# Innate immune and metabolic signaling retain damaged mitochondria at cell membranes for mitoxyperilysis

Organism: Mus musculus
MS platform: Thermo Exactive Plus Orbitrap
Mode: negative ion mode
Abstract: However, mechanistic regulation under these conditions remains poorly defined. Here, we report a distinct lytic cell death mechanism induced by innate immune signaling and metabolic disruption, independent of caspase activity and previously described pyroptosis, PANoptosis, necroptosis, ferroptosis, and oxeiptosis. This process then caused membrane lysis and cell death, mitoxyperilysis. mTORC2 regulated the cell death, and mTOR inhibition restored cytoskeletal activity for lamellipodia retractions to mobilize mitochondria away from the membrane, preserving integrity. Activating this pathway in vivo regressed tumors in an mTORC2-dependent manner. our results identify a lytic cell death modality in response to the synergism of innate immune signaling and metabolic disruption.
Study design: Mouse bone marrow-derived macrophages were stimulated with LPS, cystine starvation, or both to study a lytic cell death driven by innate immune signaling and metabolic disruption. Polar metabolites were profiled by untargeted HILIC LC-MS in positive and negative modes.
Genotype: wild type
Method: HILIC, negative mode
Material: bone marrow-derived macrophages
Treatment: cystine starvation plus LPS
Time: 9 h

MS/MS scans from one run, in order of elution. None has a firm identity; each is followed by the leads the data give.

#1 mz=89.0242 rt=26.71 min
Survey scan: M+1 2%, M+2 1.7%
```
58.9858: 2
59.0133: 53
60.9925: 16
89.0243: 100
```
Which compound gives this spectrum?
C3H5O3-; most likely C3H6O3 as [M-H]-. No structure assigned. Confidence 0.90.
Ranked candidates for C3H6O3 [M-H]-: 30% 3-hydroxypropionic acid, O=C(O)CCO; 8% 2-methyloxirane-2,3-diol, CC1(O)OC1O; 8% oxetane-2,2-diol, OC1(O)CCO1; 7% Methoxyacetic acid, COCC(=O)O; 47% not listed
Peaks: m/z 59.0133 C2H3O2- loss of CH2O; m/z 60.9925 CHO3- loss of C2H4; m/z 89.0243 C3H5O3- (precursor)

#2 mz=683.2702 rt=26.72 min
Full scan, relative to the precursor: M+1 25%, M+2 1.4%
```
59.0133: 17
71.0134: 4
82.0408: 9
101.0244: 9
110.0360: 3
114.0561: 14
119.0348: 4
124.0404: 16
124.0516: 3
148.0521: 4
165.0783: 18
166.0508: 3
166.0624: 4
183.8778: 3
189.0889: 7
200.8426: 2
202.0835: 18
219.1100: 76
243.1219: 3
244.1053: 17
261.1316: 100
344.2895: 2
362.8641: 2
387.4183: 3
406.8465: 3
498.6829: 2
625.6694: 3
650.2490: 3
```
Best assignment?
Small ions: 124.0404 C6H6NO2-, 114.0561 C5H8NO2-, 101.0244 C4H5O3-, 82.0408 C3H4N3-, 59.0133 C2H3O2-.

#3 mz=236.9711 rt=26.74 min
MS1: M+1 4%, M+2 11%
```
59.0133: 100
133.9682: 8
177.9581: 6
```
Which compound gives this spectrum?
Small ions: 59.0133 C2H3O2-. Formula candidates: C6H5O8S- (score 0.73, explains 93%). If right, neutral C6H6O8S, [M-H]-.

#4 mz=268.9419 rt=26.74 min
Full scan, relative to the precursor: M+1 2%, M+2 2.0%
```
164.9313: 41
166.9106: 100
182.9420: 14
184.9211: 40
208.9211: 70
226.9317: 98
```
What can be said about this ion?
Likely inorganic or metal-containing ion. Confidence 0.80.

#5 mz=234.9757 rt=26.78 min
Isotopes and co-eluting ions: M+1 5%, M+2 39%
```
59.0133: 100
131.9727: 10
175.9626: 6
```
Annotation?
Small ions: 59.0133 C2H3O2-. Formula candidates: C6H4ClN2O6- (score 0.36, explains 100%).

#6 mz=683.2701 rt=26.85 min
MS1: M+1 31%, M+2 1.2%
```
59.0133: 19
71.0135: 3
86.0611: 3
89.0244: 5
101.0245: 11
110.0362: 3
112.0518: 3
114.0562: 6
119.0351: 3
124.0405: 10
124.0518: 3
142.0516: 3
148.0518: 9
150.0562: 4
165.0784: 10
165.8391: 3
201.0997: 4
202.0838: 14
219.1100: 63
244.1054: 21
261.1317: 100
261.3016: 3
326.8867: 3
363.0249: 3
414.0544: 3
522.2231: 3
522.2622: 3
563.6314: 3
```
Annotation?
Small ions: 124.0405 C6H6NO2-, 114.0562 C5H8NO2-, 101.0245 C4H5O3-, 89.0244 C3H5O3-, 59.0133 C2H3O2-.

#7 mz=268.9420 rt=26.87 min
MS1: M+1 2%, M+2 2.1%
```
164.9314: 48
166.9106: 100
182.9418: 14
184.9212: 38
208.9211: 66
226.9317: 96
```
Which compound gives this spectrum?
Likely inorganic or metal-containing ion. Confidence 0.80.

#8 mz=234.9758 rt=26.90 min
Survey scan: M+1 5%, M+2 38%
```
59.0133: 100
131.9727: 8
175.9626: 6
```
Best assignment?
Small ions: 59.0133 C2H3O2-. Formula candidates: C6H4ClN2O6- (score 0.41, explains 100%).

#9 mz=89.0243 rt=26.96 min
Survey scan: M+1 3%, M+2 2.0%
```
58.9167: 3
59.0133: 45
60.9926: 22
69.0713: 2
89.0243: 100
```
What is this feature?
C3H5O3-; most likely C3H6O3 as [M-H]-. No structure assigned. Confidence 0.80.
Ranked candidates for C3H6O3 [M-H]-: 7% 3-hydroxypropionic acid, O=C(O)CCO; 7% oxetane-2,2-diol, OC1(O)CCO1; 7% 2-methyloxirane-2,3-diol, CC1(O)OC1O; 7% oxetane-2,4-diol, OC1CC(O)O1; 6% 2-(hydroxymethyl)oxiran-2-ol, OCC1(O)CO1; 66% not listed
Peaks: m/z 59.0133 C2H3O2- loss of CH2O; m/z 60.9926 CHO3- loss of C2H4; m/z 89.0243 C3H5O3- (precursor)

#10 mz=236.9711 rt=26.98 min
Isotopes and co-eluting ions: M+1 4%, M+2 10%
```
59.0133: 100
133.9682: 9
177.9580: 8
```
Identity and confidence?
Small ions: 59.0133 C2H3O2-. Formula candidates: C6H5O8S- (score 0.69, explains 94%). If right, neutral C6H6O8S, [M-H]-.

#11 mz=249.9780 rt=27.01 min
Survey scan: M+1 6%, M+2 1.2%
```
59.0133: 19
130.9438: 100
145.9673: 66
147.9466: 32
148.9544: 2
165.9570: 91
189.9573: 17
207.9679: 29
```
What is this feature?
Likely inorganic or metal-containing ion. Confidence 0.80.

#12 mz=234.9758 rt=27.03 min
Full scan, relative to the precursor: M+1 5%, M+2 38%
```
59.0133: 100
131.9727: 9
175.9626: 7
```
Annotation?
Small ions: 59.0133 C2H3O2-. Formula candidates: C6H4ClN2O6- (score 0.22, explains 93%).

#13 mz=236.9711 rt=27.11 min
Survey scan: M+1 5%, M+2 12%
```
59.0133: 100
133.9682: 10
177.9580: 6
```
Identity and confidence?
Small ions: 59.0133 C2H3O2-. Formula candidates: C6H5O8S- (score 0.70, explains 94%). If right, neutral C6H6O8S, [M-H]-.

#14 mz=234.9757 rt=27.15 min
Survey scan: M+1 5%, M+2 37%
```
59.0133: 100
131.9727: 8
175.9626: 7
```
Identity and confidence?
Small ions: 59.0133 C2H3O2-. Formula candidates: C6H4ClN2O6- (score 0.36, explains 100%).

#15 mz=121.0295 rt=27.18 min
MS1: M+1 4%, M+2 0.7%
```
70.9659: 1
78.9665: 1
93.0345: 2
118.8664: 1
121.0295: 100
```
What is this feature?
C7H5O2-; most likely C7H6O2 as [M-H]-. No structure assigned.

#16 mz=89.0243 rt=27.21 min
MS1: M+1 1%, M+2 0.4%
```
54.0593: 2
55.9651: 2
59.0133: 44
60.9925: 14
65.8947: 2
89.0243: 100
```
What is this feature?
C3H5O3-; most likely C3H6O3 as [M-H]-. No structure assigned. Confidence 0.82.
Ranked candidates for C3H6O3 [M-H]-: 14% 3-hydroxypropionic acid, O=C(O)CCO; 13% oxetane-2,2-diol, OC1(O)CCO1; 7% Methoxyacetic acid, COCC(=O)O; 6% 2-methyloxirane-2,3-diol, CC1(O)OC1O; 6% 2-(hydroxymethyl)oxiran-2-ol, OCC1(O)CO1; 54% not listed
Peaks: m/z 59.0133 C2H3O2- loss of CH2O; m/z 60.9925 CHO3- loss of C2H4; m/z 89.0243 C3H5O3- (precursor)

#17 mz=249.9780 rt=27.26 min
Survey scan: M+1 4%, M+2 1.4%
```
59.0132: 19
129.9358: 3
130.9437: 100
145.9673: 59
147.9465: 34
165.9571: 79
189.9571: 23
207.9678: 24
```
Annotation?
Likely inorganic or metal-containing ion. Confidence 0.80.

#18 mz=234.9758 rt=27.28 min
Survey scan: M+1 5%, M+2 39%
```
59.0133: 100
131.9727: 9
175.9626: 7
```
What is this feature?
Small ions: 59.0133 C2H3O2-. Formula candidates: C6H4ClN2O6- (score 0.41, explains 100%).

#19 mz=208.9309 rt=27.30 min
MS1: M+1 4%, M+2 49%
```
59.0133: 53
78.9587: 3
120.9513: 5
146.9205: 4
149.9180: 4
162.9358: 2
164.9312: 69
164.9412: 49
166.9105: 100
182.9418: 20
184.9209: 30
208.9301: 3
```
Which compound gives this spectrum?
Likely inorganic or metal-containing ion. Confidence 0.80.
